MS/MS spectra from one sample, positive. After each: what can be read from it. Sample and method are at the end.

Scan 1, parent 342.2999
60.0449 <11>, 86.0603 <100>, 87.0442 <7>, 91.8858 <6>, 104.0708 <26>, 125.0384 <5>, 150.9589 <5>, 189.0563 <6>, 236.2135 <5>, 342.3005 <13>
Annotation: [M+H]+ of C20H39NO3; a weak lead is GABA-C16:0, CCCCCCCCCCCCCCCC(=O)NCCCC(=O)O or something close to it. Estimated probability 0.66. RT = 11.7 min.
Fragment ions: 60.0449 = C2H6NO+ | 86.0603 = C4H8NO+ | 87.0442 = C4H7O2+ | 104.0708 = C4H10NO2+ | 342.3005 = C20H40NO3+ (precursor)
Possible structures for C20H39NO3 [M+H]+ (probability): GABA-C16:0, CCCCCCCCCCCCCCCC(=O)NCCCC(=O)O, p=66% | none of these, p=34%

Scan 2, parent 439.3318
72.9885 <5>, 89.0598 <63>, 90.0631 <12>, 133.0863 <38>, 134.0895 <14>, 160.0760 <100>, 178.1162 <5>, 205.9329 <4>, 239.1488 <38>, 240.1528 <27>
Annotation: Best ion formula, uncertain: C28H43N2O2+. Estimated probability 0.56. RT = 11.6 min.
Fragment ions: 160.0760 = C10H10NO+

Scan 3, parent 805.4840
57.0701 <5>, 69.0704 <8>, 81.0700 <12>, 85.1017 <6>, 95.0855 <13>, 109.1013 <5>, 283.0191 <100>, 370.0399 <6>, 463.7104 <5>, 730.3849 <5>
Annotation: Likely the lipid PI 30:0 (C39H75O13P, [M+Na]+). Estimated probability 0.78. RT = 14.0 min.
Fragment ions: 57.0701 = C4H9+ | 69.0704 = C5H9+ | 81.0700 = C6H9+ | 85.1017 = C6H13+ | 95.0855 = C7H11+ | 109.1013 = C8H13+ | 283.0191 = C6H13NaO9P+

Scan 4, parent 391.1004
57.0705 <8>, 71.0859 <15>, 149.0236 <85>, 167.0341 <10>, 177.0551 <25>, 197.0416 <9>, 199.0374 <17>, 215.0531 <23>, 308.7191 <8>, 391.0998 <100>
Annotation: [M+Na]+ of C17H20O9; best candidate, uncertain: 3-O-Feruloylquinic acid, COc1cc(C=CC(=O)OC2CC(O)(C(=O)O)CC(O)C2O)ccc1O. Estimated probability 0.69. RT = 4.5 min.
Fragment ions: 57.0705 = C4H9+ | 71.0859 = C5H11+ | 149.0236 = C8H5O3+ | 167.0341 = C8H7O4+ | 177.0551 = C10H9O3+ | 197.0416 = C7H10NaO5+ | 199.0374 = C10H8NaO3+ | 215.0531 = C7H12NaO6+ | 391.0998 = C17H20NaO9+ (precursor)
Possible structures for C17H20O9 [M+Na]+ (probability): 3-O-Feruloylquinic acid, COc1cc(C=CC(=O)OC2CC(O)(C(=O)O)CC(O)C2O)ccc1O, p=69% | 4-Feruloylquinic acid, COc1cc(C=CC(=O)OC2C(O)CC(O)(C(=O)O)CC2O)ccc1O, p=12% | COc1ccc(C=CC(=O)OC2C(O)CC(O)(C(=O)O)CC2O)cc1O, p=3% | none of these, p=16%

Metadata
Species: Paenibacillus peoriae
Mass spectrometer: Q Exactive
Study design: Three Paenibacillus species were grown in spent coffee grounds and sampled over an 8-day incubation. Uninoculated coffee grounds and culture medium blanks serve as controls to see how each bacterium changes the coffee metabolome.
Time: 8 days
Material: spent coffee grounds
Extract: methanol-water 1:1
Method: C18 positive mode Q Exactive
Treatment: inoculated with Paenibacillus
Title: Paenibacillus in spent coffee grounds
